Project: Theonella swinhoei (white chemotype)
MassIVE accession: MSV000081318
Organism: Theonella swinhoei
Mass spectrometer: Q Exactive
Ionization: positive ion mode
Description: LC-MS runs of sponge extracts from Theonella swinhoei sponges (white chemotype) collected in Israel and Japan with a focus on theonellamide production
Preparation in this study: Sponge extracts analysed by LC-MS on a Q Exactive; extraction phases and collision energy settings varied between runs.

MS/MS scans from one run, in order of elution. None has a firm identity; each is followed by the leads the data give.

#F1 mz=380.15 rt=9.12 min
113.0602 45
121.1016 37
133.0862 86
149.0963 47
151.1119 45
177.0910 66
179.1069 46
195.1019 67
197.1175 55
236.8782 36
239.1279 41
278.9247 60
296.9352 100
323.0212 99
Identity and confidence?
Fragments with one fitting formula: 133.0862 C6H13O3+, 121.1016 C9H13+, 113.0602 C6H9O2+. Commonly read as 133.0862 (polyethylene glycol unit), though other structures fit. No confident formula. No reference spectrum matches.

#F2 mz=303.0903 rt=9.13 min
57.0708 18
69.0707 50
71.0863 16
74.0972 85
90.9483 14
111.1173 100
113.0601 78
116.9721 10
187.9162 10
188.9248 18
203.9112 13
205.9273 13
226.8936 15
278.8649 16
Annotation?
Fragments with one fitting formula: 113.0601 C6H9O2+, 111.1173 C8H15+, 74.0972 C4H12N+, 71.0863 C5H11+, 69.0707 C5H9+. No confident formula. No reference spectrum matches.

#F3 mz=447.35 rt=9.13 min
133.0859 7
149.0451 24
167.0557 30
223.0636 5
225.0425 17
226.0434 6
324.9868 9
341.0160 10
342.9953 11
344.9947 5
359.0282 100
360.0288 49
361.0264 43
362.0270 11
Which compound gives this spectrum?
Reads as siloxane background ion. (p = 0.95)

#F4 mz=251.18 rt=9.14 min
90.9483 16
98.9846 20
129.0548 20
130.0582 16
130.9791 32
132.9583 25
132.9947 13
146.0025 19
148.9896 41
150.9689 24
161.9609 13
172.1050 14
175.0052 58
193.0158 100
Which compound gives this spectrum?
No confident formula. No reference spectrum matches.

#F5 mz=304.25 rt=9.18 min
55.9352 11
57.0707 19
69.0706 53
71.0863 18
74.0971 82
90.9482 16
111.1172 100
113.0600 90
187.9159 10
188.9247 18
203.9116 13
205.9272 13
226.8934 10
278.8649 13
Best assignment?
Fragments with one fitting formula: 111.1172 C8H15+, 74.0971 C4H12N+, 71.0863 C5H11+, 69.0706 C5H9+, 57.0707 C4H9+. No confident formula. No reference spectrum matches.

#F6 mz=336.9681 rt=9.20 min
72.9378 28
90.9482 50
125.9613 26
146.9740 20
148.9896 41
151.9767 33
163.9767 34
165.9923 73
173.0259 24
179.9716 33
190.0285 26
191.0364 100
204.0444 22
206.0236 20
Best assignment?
No confident formula. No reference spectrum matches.

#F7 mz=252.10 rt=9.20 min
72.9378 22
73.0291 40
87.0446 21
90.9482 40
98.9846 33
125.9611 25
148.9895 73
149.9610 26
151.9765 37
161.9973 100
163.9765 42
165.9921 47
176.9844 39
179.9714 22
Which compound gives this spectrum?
Probably not a sample metabolite as such: iron adduct ion, FeC7H22N3O3+. (p = 0.87)

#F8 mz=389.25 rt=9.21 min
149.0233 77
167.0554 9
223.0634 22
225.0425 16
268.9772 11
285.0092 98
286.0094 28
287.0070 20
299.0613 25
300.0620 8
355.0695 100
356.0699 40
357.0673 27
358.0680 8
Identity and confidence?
Reads as siloxane background ion. (p = 0.95)

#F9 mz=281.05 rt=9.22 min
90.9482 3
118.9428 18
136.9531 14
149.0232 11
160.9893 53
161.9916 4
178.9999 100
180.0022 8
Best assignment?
Probably not a sample metabolite as such: iron adduct ion, FeC7H19N3O3S+. (p = 0.79)

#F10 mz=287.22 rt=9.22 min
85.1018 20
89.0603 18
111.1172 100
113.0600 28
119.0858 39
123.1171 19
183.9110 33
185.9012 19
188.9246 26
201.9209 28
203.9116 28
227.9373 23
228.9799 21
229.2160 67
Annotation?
Fragments with one fitting formula: 123.1171 C9H15+, 113.0600 C6H9O2+, 85.1018 C6H13+. No confident formula. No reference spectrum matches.

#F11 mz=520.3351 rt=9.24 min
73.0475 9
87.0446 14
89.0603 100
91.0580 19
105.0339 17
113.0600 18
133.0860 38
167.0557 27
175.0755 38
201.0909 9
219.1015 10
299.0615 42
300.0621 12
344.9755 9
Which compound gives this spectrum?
Reads as siloxane background ion. This scan alone may not settle the call. (p = 0.93)

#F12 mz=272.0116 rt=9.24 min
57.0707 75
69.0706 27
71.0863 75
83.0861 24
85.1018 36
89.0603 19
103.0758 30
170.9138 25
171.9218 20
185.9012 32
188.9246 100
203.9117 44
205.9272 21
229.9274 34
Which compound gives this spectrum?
Fragments with one fitting formula: 71.0863 C5H11+, 69.0706 C5H9+, 57.0707 C4H9+. No confident formula. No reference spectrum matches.

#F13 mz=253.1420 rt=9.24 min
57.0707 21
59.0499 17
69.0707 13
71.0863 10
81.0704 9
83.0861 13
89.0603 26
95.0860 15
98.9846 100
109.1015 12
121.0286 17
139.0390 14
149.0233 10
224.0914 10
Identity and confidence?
Fragments with one fitting formula: 109.1015 C8H13+, 95.0860 C7H11+, 89.0603 C4H9O2+, 83.0861 C6H11+, 81.0704 C6H9+, 71.0863 C5H11+, 69.0707 C5H9+, 59.0499 C3H7O+, 57.0707 C4H9+. Commonly read as 89.0603 (polyethylene glycol unit), though other structures fit. No confident formula. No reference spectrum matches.

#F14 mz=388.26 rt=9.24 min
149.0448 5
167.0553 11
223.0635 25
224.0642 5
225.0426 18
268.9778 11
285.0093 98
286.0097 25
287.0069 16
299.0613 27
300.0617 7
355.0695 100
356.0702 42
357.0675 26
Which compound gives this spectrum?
Reads as siloxane background ion. (p = 0.95)

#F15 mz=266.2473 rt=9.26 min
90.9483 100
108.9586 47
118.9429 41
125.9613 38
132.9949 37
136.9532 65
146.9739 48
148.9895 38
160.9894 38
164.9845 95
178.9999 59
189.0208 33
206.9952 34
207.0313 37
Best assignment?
No confident formula. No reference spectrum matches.
